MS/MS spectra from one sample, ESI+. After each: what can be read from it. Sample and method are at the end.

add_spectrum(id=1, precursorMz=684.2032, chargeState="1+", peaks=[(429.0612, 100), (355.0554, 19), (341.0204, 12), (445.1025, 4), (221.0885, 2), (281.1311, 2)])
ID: Likely siloxane background ion. A better scan would help confirm this. Estimated probability 0.93. Eluted at 21.9 min.

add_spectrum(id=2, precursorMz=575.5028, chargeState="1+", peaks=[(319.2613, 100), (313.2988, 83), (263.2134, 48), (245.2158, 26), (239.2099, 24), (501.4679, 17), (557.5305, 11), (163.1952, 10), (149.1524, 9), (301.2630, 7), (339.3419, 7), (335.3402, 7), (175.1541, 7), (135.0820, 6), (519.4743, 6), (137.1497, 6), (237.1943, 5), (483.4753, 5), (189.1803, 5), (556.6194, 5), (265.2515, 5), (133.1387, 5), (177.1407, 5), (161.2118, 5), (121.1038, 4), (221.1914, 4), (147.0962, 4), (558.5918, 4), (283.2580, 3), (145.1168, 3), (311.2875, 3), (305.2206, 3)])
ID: Composition C37H67O4+; not identified further. A better scan would help confirm this. Eluted at 22.5 min.

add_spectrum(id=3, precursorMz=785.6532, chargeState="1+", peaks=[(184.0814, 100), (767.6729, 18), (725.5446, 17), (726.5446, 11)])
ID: Best ion formula, uncertain: C45H90N2O6P+. A better scan would help confirm this. Eluted at 22.0 min.

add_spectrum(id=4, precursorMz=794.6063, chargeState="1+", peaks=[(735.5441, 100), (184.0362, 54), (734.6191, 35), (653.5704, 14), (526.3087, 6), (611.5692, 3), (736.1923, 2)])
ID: Best ion formula, uncertain: C46H85NO7P+. Eluted at 21.7 min.

add_spectrum(id=5, precursorMz=810.5966, chargeState="1+", peaks=[(146.9820, 100, "C2H5NaO4P+"), (627.5326, 77, "C39H72NaO4+"), (605.5513, 55, "C39H73O4+"), (751.5253, 20, "C41H77NaO8P+ loss of C3H9N"), (184.0737, 18), (810.5998, 8, "precursor"), (467.2539, 6, "C23H41NaO6P+"), (626.5753, 3), (265.2528, 3), (469.2707, 2)])
ID: Best ion formula, uncertain: C44H86NNaO8P+. A better scan would help confirm this. Estimated probability 0.87. Eluted at 22.1 min.

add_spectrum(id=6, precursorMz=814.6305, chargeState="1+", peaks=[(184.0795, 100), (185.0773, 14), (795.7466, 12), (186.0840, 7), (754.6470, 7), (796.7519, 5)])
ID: Best ion formula, uncertain: C46H89NO8P+. A better scan would help confirm this. Much of the strong signal is not assigned to this ion. Eluted at 22.2 min.

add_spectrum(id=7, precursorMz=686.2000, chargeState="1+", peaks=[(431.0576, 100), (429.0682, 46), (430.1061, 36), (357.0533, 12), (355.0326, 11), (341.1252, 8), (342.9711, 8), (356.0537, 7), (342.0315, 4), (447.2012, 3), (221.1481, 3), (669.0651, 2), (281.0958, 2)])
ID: Likely siloxane background ion. A better scan would help confirm this. Estimated probability 0.93. Eluted at 21.9 min.

add_spectrum(id=8, precursorMz=759.6370, chargeState="1+", peaks=[(184.0361, 100, "C4H11NO5P+"), (741.7136, 16)])
ID: Likely the lipid SM 38:1;O2 (C43H87N2O6P, [M+H]+). A better scan would help confirm this. Estimated probability 0.80. Eluted at 22.4 min.

add_spectrum(id=9, precursorMz=811.6674, chargeState="1+", peaks=[(184.0304, 100), (752.6331, 43, "C45H87NO5P+ loss of C2H5NO"), (753.6085, 14), (793.7380, 13), (794.7440, 11), (185.0683, 6, "C4H14N2O4P+"), (628.6052, 5, "C42H78NO2+"), (751.6801, 3)])
ID: Tentatively the lipid SM 42:3;O2 (C47H91N2O6P, [M+H]+). A better scan would help confirm this. Estimated probability 0.67. Eluted at 22.2 min.

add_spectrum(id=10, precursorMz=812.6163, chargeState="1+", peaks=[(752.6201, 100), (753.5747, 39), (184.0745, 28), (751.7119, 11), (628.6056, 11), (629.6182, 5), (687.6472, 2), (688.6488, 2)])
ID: Composition C46H87NO8P+; not identified further. Eluted at 22.0 min.

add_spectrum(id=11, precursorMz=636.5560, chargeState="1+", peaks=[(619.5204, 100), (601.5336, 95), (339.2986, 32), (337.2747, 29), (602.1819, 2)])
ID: Best ion formula, uncertain: C39H74NO5+. Eluted at 22.5 min.

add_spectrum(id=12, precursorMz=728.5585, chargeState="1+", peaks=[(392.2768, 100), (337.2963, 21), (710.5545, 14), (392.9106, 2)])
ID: Best ion formula, uncertain: C41H79NO7P+. Eluted at 22.2 min.

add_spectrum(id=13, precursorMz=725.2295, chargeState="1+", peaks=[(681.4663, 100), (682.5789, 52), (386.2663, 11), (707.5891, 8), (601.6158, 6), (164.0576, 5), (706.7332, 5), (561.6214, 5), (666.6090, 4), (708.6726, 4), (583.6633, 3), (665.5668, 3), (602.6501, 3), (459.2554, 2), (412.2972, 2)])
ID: Best ion formula, uncertain: C33H41O18+. A better scan would help confirm this. Much of the strong signal is not assigned to this ion. Eluted at 21.8 min.

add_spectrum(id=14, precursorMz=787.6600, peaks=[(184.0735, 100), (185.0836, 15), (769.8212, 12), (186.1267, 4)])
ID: Tentatively the lipid SM 40:2;O2 (C45H89N2O6P, [M+H]+). The selected precursor is its M+2 isotope peak. Estimated probability 0.50. Eluted at 22.1 min.

add_spectrum(id=15, precursorMz=807.6349, chargeState="1+", peaks=[(624.5696, 100), (748.5630, 37, "C42H80NNaO6P+ loss of C3H9N"), (146.9821, 11, "C2H5NaO4P+"), (807.6367, 4, "precursor"), (584.5781, 3), (602.5887, 2)])
ID: Tentatively the lipid SM 40:2;O2 (C45H89N2O6P, [M+Na]+). Estimated probability 0.51. Eluted at 22.3 min.

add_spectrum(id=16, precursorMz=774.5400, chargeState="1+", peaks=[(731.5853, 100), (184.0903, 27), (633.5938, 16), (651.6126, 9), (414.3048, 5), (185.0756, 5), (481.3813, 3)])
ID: Best ion formula, uncertain: C43H78NNaO7P+. A better scan would help confirm this. Much of the strong signal is not assigned to this ion. Eluted at 22.0 min.

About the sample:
Sample origin: Homo sapiens
Acquired on: LTQ Velos ETD
Sample metadata: method: LC-MS/MS lipidomics, positive mode; clinical group: undiagnosed disease network participant (proband or relative); material: blood plasma
Study: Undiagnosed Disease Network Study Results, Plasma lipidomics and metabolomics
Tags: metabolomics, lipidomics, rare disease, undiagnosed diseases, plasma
